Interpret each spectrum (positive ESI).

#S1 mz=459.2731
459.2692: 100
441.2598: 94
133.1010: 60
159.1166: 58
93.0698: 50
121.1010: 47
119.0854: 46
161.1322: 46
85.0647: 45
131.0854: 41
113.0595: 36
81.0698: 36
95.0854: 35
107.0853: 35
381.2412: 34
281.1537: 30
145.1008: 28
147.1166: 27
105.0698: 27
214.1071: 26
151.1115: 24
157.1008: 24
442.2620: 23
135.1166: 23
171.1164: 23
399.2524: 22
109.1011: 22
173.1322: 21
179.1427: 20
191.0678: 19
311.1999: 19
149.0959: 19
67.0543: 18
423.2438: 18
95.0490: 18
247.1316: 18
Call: Losses from the precursor: C2H4O2 to 399.2524. Low-mass fragments fit 173.1322 C13H17+, 171.1164 C13H15+, 161.1322 C12H17+, 159.1166 C12H15+, 157.1008 C12H13+, 151.1115 C10H15O+, 149.0959 C10H13O+, 147.1166 C11H15+, 145.1008 C11H13+, 135.1166 C10H15+, 133.1010 C10H13+, 131.0854 C10H11+, 119.0854 C9H11+, 113.0595 C6H9O2+, 109.1011 C8H13+, 107.0853 C8H11+, 105.0698 C8H9+, 95.0854 C7H11+, 95.0490 C6H7O+, 93.0698 C7H9+, 85.0647 C5H9O+, 81.0698 C6H9+, 67.0543 C5H7+. No formula scored well. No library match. RT = 5.3 min

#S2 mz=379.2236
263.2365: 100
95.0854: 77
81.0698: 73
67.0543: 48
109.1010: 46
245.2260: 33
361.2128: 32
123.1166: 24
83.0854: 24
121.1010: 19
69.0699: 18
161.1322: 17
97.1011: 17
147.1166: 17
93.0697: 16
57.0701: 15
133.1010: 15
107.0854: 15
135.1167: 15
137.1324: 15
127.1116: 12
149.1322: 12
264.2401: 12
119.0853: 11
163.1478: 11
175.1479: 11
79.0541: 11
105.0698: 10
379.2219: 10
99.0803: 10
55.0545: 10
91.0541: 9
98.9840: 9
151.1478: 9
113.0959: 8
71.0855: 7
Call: Losses from the precursor: H2O to 361.2128. Low-mass fragments fit 163.1478 C12H19+, 161.1322 C12H17+, 151.1478 C11H19+, 149.1322 C11H17+, 147.1166 C11H15+, 137.1324 C10H17+, 135.1167 C10H15+, 133.1010 C10H13+, 127.1116 C8H15O+, 123.1166 C9H15+, 119.0853 C9H11+, 113.0959 C7H13O+, 109.1010 C8H13+, 107.0854 C8H11+, 105.0698 C8H9+, 99.0803 C6H11O+, 97.1011 C7H13+, 95.0854 C7H11+, 93.0697 C7H9+, 91.0541 C7H7+, 83.0854 C6H11+, 81.0698 C6H9+, 79.0541 C6H7+, 71.0855 C5H11+, 69.0699 C5H9+, 67.0543 C5H7+, 57.0701 C4H9+, 55.0545 C4H7+. Tentative formulas, best first: C23H32NaO3+, score 0.23. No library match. RT = 5.3 min

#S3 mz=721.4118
85.0283: 100 "C4H5O2+"
253.1947: 50 "C19H25+"
71.0491: 47 "C4H7O+"
278.2472: 42
129.0543: 37 "C6H9O3+"
310.2735: 33
163.1113: 22 "C11H15O+"
85.0646: 21 "C5H9O+"
251.1789: 20 "C19H23+"
157.1008: 18 "C12H13+"
69.0698: 16 "C5H9+"
292.2631: 16
395.2939: 16 "C27H39O2+"
280.2631: 16
271.2050: 13 "C19H27O+"
147.1165: 11 "C11H15+"
81.0697: 11 "C6H9+"
147.0650: 10 "C6H11O4+"
109.1012: 10 "C8H13+"
121.1008: 9
377.2828: 9 "C27H37O+"
269.1894: 9 "C19H25O+"
127.0386: 8 "C6H7O3+"
70.0651: 8
159.1167: 8 "C12H15+"
133.1009: 7 "C10H13+"
413.3022: 7
57.0338: 7 "C3H5O+"
107.0856: 7 "C8H11+"
145.1011: 7 "C11H13+"
281.2259: 6 "C21H29+"
95.0853: 6 "C7H11+"
83.0489: 6 "C5H7O+"
279.2504: 6
151.1116: 6 "C10H15O+"
111.0436: 6 "C6H7O2+"
Call: Tentative composition C39H61O12+. RT = 5.4 min

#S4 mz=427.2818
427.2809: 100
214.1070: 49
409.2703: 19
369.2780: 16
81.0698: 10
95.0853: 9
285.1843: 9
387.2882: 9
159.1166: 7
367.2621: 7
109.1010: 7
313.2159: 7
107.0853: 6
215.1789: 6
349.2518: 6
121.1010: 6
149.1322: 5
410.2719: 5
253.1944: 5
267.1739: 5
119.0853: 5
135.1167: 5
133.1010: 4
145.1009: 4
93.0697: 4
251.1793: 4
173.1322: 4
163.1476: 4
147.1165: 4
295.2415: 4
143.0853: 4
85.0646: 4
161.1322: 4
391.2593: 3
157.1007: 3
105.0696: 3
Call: Losses from the precursor: H2O to 409.2703, C2H4O2 to 367.2621. Low-mass fragments fit 173.1322 C13H17+, 163.1476 C12H19+, 161.1322 C12H17+, 159.1166 C12H15+, 157.1007 C12H13+, 149.1322 C11H17+, 147.1165 C11H15+, 145.1009 C11H13+, 143.0853 C11H11+, 135.1167 C10H15+, 133.1010 C10H13+, 119.0853 C9H11+, 109.1010 C8H13+, 107.0853 C8H11+, 105.0696 C8H9+, 95.0853 C7H11+, 93.0697 C7H9+, 85.0646 C5H9O+, 81.0698 C6H9+. No formula scored well. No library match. RT = 5.4 min

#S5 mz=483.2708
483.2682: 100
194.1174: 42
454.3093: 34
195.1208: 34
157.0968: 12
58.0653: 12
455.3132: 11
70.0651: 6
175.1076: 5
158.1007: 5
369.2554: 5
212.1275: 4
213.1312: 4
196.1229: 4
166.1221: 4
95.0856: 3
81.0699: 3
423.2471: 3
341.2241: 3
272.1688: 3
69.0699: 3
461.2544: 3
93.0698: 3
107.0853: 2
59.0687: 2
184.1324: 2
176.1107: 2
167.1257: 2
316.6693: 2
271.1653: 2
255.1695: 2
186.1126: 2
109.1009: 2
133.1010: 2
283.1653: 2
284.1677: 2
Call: Low-mass fragments fit 166.1221 C10H16NO+, 157.0968 C7H13N2O2+, 107.0853 C8H11+, 95.0856 C7H11+, 93.0698 C7H9+, 81.0699 C6H9+, 70.0651 C4H8N+, 69.0699 C5H9+, 58.0653 C3H8N+. No formula scored well. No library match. RT = 5.4 min

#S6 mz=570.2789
429.2601: 100 "C24H38NaO5+ loss of C2H8NO4P"
120.9659: 27
164.0080: 25 "C2H8NNaO4P+"
570.2784: 15 "C26H46NNaO9P+ (precursor)"
430.2635: 14
527.2371: 5 "C24H41NaO9P+ loss of C2H5N"
Call: Likely AKML D, CC1CCCC=CCCCCCCCCC(O)C(O)C2OC2C(OP(=O)(O)OCCN)CC=CC(=O)O1 (C26H46NO9P, [M+Na]+). RT = 5.4 min.
Ranked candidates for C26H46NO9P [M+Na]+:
AKML D, CC1CCCC=CCCCCCCCCC(O)C(O)C2OC2C(OP(=O)(O)OCCN)CC=CC(=O)O1 73%
other 27%

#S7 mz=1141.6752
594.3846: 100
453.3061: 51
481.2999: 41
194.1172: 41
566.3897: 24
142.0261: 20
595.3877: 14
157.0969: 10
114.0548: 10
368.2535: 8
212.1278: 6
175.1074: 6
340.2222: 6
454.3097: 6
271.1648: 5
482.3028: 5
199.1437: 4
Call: Low-mass fragments fit 157.0969 C7H13N2O2+, 114.0548 C5H8NO2+. No formula scored well. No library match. RT = 5.4 min

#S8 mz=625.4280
194.1173: 100 "C11H16NO2+"
580.3690: 100 "C29H50N5O7+ loss of C2H7N"
100.1119: 39 "C6H14N+"
114.0548: 36 "C5H8NO2+"
439.2900: 33 "C22H39N4O5+ loss of C9H18N2O2"
552.3781: 32
157.0970: 24 "C7H13N2O2+"
581.3687: 22
58.0654: 21 "C3H8N+"
467.2860: 21 "C23H39N4O6+ loss of C8H18N2O"
269.1492: 20 "C13H21N2O4+"
425.2761: 18 "C21H37N4O5+"
86.0599: 14 "C4H8NO+"
195.1208: 13
607.2783: 13
257.1488: 11 "C12H21N2O4+"
241.1545: 11 "C12H21N2O3+"
326.2076: 11 "C16H28N3O4+"
86.0964: 10 "C5H12N+"
199.1434: 10 "C10H19N2O2+"
70.0650: 10 "C4H8N+"
212.1280: 9 "C11H18NO3+"
143.0811: 9 "C6H11N2O2+"
354.2385: 8 "C18H32N3O4+"
399.0951: 7
312.1918: 7 "C15H26N3O4+"
354.2005: 7
184.1329: 7 "C10H18NO2+"
553.3452: 7
316.6695: 6
480.2887: 6
166.1226: 6 "C10H16NO+"
155.0809: 6 "C7H11N2O2+"
129.0655: 6 "C5H9N2O2+"
279.2060: 6 "C16H27N2O2+"
197.1278: 6 "C10H17N2O2+"
Call: Tentative composition C31H57N6O7+. This ion alone may not settle the call. RT = 5.5 min

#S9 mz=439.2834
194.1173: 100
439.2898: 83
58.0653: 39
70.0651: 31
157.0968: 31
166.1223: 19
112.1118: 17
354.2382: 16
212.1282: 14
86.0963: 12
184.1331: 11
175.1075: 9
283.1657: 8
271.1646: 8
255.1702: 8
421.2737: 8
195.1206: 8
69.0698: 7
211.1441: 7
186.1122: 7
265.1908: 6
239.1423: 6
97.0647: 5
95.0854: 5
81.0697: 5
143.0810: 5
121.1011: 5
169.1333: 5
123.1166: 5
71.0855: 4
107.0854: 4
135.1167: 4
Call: Low-mass fragments fit 166.1223 C10H16NO+, 157.0968 C7H13N2O2+, 112.1118 C7H14N+, 97.0647 C6H9O+, 95.0854 C7H11+, 86.0963 C5H12N+, 70.0651 C4H8N+, 69.0698 C5H9+, 58.0653 C3H8N+. No formula scored well. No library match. RT = 5.5 min

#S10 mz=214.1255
172.0966: 100
102.0007: 83 "C3H4NOS+ loss of C8H16"
214.1259: 49 "C11H20NOS+ (precursor)"
57.0701: 27 "C4H9+ loss of C7H11NOS"
71.0855: 20 "C5H11+ loss of C6H9NOS"
86.0963: 7 "C5H12N+ loss of C6H8OS"
85.0647: 7 "C5H9O+ loss of C6H11NS"
196.0965: 5
173.1002: 4
95.0854: 4 "C7H11+ loss of C4H9NOS"
Call: The ion is C11H20NOS+. RT = 5.5 min

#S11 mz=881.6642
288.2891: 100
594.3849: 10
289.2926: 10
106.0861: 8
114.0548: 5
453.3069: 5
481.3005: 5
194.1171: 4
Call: Low-mass fragments fit 114.0548 C5H8NO2+, 106.0861 C4H12NO2+. No formula scored well. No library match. RT = 5.5 min

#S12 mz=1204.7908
594.3840: 100
453.3057: 34
481.3002: 33
194.1171: 27 "C11H16NO2+"
114.0547: 24 "C5H8NO2+"
595.3870: 14
467.2848: 13
439.2900: 12
157.0967: 10 "C7H13N2O2+"
340.2219: 6 "C17H30N3O4+"
199.1436: 6 "C10H19N2O2+"
86.0598: 6 "C4H8NO+"
271.1645: 5 "C13H23N2O4+"
175.1073: 5 "C7H15N2O3+"
368.2534: 4 "C19H34N3O4+"
Call: Likely formula C30H51N5O7 ([2M+NH4]+, ion C60H106N11O14+). This ion alone may not settle the call. RT = 5.5 min

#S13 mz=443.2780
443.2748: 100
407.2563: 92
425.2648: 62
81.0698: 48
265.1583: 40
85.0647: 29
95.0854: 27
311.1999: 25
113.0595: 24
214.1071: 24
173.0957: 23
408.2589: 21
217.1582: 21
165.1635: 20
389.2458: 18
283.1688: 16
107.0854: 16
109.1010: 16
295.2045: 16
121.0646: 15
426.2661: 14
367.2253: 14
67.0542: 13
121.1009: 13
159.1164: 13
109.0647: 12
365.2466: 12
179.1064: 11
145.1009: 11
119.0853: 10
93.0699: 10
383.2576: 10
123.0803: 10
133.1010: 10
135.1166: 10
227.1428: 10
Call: Losses from the precursor: 2 H2O to 407.2563, 3 H2O to 389.2458, C2H4O2 to 383.2576. Low-mass fragments fit 165.1635 C12H21+, 159.1164 C12H15+, 145.1009 C11H13+, 135.1166 C10H15+, 133.1010 C10H13+, 123.0803 C8H11O+, 121.0646 C8H9O+, 119.0853 C9H11+, 113.0595 C6H9O2+, 109.1010 C8H13+, 109.0647 C7H9O+, 107.0854 C8H11+, 95.0854 C7H11+, 93.0699 C7H9+, 85.0647 C5H9O+, 81.0698 C6H9+, 67.0542 C5H7+. No formula scored well. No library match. RT = 5.5 min

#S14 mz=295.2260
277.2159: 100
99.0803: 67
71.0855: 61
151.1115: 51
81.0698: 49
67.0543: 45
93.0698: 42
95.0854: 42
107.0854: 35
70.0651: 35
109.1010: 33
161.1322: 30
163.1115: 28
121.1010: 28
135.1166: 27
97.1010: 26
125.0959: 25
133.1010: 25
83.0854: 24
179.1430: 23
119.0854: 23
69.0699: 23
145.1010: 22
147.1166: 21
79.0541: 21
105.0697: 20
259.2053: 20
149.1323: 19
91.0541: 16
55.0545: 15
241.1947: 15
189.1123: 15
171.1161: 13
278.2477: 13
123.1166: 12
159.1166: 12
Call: Losses from the precursor: H2O to 277.2159, 2 H2O to 259.2053, 3 H2O to 241.1947. Low-mass fragments fit 163.1115 C11H15O+, 161.1322 C12H17+, 151.1115 C10H15O+, 149.1323 C11H17+, 147.1166 C11H15+, 135.1166 C10H15+, 133.1010 C10H13+, 125.0959 C8H13O+, 123.1166 C9H15+, 119.0854 C9H11+, 109.1010 C8H13+, 107.0854 C8H11+, 105.0697 C8H9+, 99.0803 C6H11O+, 97.1010 C7H13+, 95.0854 C7H11+, 93.0698 C7H9+, 91.0541 C7H7+, 83.0854 C6H11+, 81.0698 C6H9+, 79.0541 C6H7+, 71.0855 C5H11+, 70.0651 C4H8N+, 69.0699 C5H9+, 67.0543 C5H7+, 55.0545 C4H7+. No formula scored well. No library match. RT = 5.5 min

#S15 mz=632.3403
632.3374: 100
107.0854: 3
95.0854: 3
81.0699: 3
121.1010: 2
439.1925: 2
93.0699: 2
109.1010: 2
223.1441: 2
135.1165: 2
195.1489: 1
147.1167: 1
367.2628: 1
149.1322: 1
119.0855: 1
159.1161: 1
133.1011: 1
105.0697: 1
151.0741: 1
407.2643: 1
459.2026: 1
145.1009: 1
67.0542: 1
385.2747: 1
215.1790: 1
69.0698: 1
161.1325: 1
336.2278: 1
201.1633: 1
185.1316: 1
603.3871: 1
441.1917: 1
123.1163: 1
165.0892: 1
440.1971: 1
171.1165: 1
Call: Low-mass fragments fit 171.1165 C13H15+, 161.1325 C12H17+, 159.1161 C12H15+, 149.1322 C11H17+, 147.1167 C11H15+, 145.1009 C11H13+, 135.1165 C10H15+, 133.1011 C10H13+, 123.1163 C9H15+, 119.0855 C9H11+, 109.1010 C8H13+, 107.0854 C8H11+, 105.0697 C8H9+, 95.0854 C7H11+, 93.0699 C7H9+, 81.0699 C6H9+, 69.0698 C5H9+, 67.0542 C5H7+. No formula scored well. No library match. RT = 5.5 min

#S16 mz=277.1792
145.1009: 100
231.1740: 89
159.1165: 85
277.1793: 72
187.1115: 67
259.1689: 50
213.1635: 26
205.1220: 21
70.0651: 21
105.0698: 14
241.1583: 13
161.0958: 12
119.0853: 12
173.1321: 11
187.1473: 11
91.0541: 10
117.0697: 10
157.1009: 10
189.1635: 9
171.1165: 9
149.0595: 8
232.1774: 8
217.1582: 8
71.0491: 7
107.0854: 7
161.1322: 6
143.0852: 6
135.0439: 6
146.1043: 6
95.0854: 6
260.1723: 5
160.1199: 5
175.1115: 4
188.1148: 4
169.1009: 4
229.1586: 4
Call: Losses from the precursor: H2O to 259.1689, 2 H2O to 241.1583, CH2O2 to 231.1740, CH2O2 + H2O to 213.1635. Low-mass fragments fit 173.1321 C13H17+, 171.1165 C13H15+, 161.1322 C12H17+, 159.1165 C12H15+, 157.1009 C12H13+, 145.1009 C11H13+, 143.0852 C11H11+, 119.0853 C9H11+, 117.0697 C9H9+, 107.0854 C8H11+, 105.0698 C8H9+, 95.0854 C7H11+, 91.0541 C7H7+, 71.0491 C4H7O+, 70.0651 C4H8N+. No formula scored well. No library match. RT = 5.5 min

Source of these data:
Sample origin: Alternaria
MS platform: Q Exactive
Run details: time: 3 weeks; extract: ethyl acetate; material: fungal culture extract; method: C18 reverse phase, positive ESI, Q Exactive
Title: Chemical and Genetic Fungal Diversity
Repository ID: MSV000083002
